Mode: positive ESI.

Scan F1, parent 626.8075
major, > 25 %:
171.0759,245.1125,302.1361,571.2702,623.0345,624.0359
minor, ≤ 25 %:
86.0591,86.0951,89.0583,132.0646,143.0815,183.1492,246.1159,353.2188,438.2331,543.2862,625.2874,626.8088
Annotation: Small ions: 132.0646 C5H10NO3+, 89.0583 C4H9O2+, 86.0951 C5H12N+, 86.0591 C4H8NO+. Often a marker: 89.0583 (polyethylene glycol unit); isomers are possible. Retention 3.1 min.

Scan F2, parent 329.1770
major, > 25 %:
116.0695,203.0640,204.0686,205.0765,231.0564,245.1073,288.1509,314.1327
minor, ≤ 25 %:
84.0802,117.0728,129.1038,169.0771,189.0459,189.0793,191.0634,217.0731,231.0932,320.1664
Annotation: Small ions: 116.0695 C5H10NO2+, 84.0802 C5H10N+. Retention 3.0 min.

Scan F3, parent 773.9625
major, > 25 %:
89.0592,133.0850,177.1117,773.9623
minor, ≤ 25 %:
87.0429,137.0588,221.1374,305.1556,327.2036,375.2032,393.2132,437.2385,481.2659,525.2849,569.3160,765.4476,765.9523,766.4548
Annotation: Small ions: 89.0592 C4H9O2+, 87.0429 C4H7O2+. Often a marker: 89.0592 (polyethylene glycol unit); isomers are possible. Retention 3.8 min.

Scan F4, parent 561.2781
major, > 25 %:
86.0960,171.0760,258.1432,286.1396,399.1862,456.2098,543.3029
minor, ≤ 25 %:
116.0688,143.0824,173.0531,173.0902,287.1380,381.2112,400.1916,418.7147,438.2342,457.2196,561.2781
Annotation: Neutral losses: C6H12O6 to 381.2112. Small ions: 86.0960 C5H12N+. Often a marker: 86.0960 (leucine or isoleucine immonium); isomers are possible. Retention 3.0 min.

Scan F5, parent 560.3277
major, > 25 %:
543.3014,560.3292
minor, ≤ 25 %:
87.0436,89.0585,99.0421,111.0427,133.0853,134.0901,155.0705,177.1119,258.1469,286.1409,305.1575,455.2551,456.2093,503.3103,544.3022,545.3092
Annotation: Neutral losses: NH3 to 543.3014. Small ions: 155.0705 C8H11O3+, 89.0585 C4H9O2+, 87.0436 C4H7O2+. Often a marker: 89.0585 (polyethylene glycol unit); isomers are possible. Ranked ion formulas (unconfirmed): C28H47N3NaO7+, score 0.12. Retention 3.0 min.

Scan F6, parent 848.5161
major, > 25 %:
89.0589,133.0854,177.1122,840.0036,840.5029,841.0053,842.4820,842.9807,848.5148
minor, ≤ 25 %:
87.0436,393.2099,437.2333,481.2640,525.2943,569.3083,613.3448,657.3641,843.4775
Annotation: Small ions: 89.0589 C4H9O2+, 87.0436 C4H7O2+. Often a marker: 89.0589 (polyethylene glycol unit); isomers are possible. Retention 3.8 min.

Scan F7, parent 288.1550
major, > 25 %:
129.1016 [C6H13N2O+],132.0645 [C5H10NO3+],245.1502
minor, ≤ 25 %:
86.0615,86.0960 [C5H12N+],128.1036,130.0853 [C6H12NO2+],133.0661,147.0949,157.0957 [C7H13N2O2+],158.1009,183.1058,246.1164,246.1502,250.0897,270.1479,271.1389,288.1585
Annotation: Ion C12H22N3O5+, likely [M+H]+ of C12H21N3O5; structure open. Estimated probability 0.80. Retention 2.5 min.

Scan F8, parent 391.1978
major, > 25 %:
391.1975
minor, ≤ 25 %:
84.0809 [C5H10N+],129.1016 [C6H13N2O+],130.0651 [C9H8N+],130.0856 [C6H12NO2+],147.1116 [C6H15N2O2+],157.0762 [C10H9N2+],164.1061 [C10H14NO+],175.0860 [C10H11N2O+],203.0813 [C11H11N2O2+],230.1380 [C11H20NO4+],245.0914 [C13H13N2O3+],307.1626 [C16H23N2O4+],309.1799 [C16H25N2O4+],355.1862,357.2022,373.1964,375.2092
Annotation: Ion C19H27N4O5+, likely [M+H]+ of C19H26N4O5; structure open. Estimated probability 0.80. Retention 2.3 min.
Candidates for C19H26N4O5 [M+H]+, with the chance of each: NCCCCC(NC(=O)CC1NC(=O)C(Cc2ccccc2)NC1=O)C(=O)O (in silico) (0.15); something else (0.85)

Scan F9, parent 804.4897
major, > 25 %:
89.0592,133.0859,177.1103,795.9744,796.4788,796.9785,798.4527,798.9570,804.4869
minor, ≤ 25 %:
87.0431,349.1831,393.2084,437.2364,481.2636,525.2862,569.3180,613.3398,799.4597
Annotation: Small ions: 133.0859 C6H13O3+, 89.0592 C4H9O2+, 87.0431 C4H7O2+. Often a marker: 133.0859 (polyethylene glycol unit), 89.0592 (polyethylene glycol unit); isomers are possible. Retention 3.8 min.

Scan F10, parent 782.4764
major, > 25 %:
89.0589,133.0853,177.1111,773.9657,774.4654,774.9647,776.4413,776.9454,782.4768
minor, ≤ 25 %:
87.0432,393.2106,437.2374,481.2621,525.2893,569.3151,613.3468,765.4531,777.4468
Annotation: Small ions: 89.0589 C4H9O2+, 87.0432 C4H7O2+. Often a marker: 89.0589 (polyethylene glycol unit); isomers are possible. Retention 3.8 min.

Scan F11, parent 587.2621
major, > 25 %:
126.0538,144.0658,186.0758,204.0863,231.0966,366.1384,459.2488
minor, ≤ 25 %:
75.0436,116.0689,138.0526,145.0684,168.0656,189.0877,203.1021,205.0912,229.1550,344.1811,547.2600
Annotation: Small ions: 168.0656 C8H10NO3+, 144.0658 C6H10NO3+, 75.0436 C3H7O2+. Retention 2.5 min.

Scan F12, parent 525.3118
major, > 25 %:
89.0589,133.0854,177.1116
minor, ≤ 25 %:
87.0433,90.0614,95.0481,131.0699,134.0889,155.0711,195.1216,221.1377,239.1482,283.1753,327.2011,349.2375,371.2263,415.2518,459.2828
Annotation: Small ions: 131.0699 C6H11O3+, 89.0589 C4H9O2+, 87.0433 C4H7O2+. Often a marker: 89.0589 (polyethylene glycol unit); isomers are possible. Retention 3.8 min.

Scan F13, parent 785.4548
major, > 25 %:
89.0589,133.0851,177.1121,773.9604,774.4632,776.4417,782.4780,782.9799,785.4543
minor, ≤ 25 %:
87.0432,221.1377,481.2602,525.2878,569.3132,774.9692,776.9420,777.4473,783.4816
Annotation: Small ions: 89.0589 C4H9O2+, 87.0432 C4H7O2+. Often a marker: 89.0589 (polyethylene glycol unit); isomers are possible. Retention 3.8 min.

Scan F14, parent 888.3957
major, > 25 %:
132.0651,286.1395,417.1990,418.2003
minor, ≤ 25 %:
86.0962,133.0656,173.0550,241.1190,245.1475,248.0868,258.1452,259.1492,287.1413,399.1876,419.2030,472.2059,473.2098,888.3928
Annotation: Small ions: 132.0651 C5H10NO3+, 86.0962 C5H12N+. Retention 2.4 min.

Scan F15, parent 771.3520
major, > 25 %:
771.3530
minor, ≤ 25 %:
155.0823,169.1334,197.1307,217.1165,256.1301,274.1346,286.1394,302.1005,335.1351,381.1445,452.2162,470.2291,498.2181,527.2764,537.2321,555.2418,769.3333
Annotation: Small ions: 169.1334 C9H17N2O+. Retention 2.5 min.

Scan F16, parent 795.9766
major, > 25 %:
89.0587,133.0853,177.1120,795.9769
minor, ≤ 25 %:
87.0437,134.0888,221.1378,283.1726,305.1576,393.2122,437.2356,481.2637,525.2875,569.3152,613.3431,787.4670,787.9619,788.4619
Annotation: Small ions: 89.0587 C4H9O2+, 87.0437 C4H7O2+. Often a marker: 89.0587 (polyethylene glycol unit); isomers are possible. Retention 3.8 min.

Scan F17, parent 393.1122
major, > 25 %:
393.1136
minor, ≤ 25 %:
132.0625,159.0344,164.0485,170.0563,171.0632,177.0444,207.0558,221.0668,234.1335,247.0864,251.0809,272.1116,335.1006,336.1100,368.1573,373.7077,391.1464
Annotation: Unassigned. Retention 2.7 min.

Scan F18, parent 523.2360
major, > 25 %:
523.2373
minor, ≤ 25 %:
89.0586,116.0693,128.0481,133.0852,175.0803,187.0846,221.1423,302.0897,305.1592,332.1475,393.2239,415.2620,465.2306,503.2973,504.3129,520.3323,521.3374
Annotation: Small ions: 128.0481 C9H6N+, 116.0693 C5H10NO2+, 89.0586 C4H9O2+. Often a marker: 89.0586 (polyethylene glycol unit); isomers are possible. Retention 3.1 min.

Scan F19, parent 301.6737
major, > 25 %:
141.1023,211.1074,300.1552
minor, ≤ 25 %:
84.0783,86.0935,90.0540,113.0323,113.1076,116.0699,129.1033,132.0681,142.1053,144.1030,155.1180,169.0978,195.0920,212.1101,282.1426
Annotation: Small ions: 90.0540 C3H8NO2+. Retention 2.6 min.

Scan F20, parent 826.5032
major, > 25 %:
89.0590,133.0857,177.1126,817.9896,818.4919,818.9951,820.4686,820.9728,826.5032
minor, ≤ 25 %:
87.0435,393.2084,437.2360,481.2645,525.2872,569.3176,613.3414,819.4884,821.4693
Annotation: Small ions: 133.0857 C6H13O3+, 89.0590 C4H9O2+, 87.0435 C4H7O2+. Often a marker: 133.0857 (polyethylene glycol unit), 89.0590 (polyethylene glycol unit); isomers are possible. Retention 3.8 min.

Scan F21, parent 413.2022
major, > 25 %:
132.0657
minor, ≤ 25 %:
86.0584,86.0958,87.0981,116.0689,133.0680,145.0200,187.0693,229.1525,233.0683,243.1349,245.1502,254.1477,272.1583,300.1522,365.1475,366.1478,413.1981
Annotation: Small ions: 132.0657 C5H10NO3+, 86.0958 C5H12N+. Often a marker: 86.0958 (leucine or isoleucine immonium); isomers are possible. Retention 2.6 min.

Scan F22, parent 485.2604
major, > 25 %:
197.1278 [C10H17N2O2+],243.1338 [C11H19N2O4+]
minor, ≤ 25 %:
84.0430,86.0969 [C5H12N+],129.0648,130.0664,132.0625,132.1008 [C6H14NO2+],155.0800,187.1082,198.1344,225.1232,244.1363,245.1396,284.1616,301.6696,302.1791
Annotation: Ion formula probably C22H37N4O8+. Estimated probability 0.90. Retention 2.7 min.

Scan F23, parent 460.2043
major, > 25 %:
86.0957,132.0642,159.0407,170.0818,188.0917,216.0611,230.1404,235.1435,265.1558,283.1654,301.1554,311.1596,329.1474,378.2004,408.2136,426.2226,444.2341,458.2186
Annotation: Small ions: 132.0642 C5H10NO3+, 86.0957 C5H12N+. Often a marker: 86.0957 (leucine or isoleucine immonium); isomers are possible. Retention 2.5 min.

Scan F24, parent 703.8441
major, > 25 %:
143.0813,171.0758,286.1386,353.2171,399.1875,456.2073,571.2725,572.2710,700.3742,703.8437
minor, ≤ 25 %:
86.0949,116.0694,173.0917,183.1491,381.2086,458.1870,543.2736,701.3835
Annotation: Small ions: 116.0694 C5H10NO2+. Retention 3.2 min.

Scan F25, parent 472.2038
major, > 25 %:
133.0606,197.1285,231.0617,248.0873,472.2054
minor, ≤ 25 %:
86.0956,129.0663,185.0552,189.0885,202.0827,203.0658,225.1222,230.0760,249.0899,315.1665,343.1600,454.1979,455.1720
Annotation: Neutral losses: C5H7NO3 to 343.1600. Small ions: 86.0956 C5H12N+. Ranked ion formulas (unconfirmed): C22H31N3NaO7+, score 0.13. Retention 2.4 min.

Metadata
Source: Homo sapiens
Instrument: maXis
Study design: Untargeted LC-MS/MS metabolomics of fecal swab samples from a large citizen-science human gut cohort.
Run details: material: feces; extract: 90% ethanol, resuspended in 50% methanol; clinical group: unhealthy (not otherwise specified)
Dataset: AmericanGut3K dataset
